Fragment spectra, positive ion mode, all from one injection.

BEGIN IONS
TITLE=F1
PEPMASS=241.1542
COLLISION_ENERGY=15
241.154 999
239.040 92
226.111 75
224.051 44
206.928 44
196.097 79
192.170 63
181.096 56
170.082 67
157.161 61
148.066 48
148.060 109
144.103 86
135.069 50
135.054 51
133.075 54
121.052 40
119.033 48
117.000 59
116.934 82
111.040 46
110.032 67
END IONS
Best ion formula, uncertain: C12H21N2O3+. The call may need more than this one scan. Eluted at 101 s.

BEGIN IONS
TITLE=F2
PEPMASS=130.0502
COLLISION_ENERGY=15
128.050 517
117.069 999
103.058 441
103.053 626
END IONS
Best ion formula, uncertain: C5H8NO3+. Possibly formed in the source. Much of the strong signal is not assigned to this ion. Eluted at 183 s.

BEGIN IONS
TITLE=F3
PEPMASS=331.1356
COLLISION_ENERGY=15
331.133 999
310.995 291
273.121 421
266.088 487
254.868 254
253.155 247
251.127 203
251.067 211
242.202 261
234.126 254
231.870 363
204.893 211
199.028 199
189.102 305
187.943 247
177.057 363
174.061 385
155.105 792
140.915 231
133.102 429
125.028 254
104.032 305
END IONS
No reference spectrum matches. No formula scored well. Neutral losses: C6H8O6 to 155.105. Fragments with one fitting formula: 133.102 C10H13+. Eluted at 193 s.

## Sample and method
MS platform: Waters SYNAPT G2-S
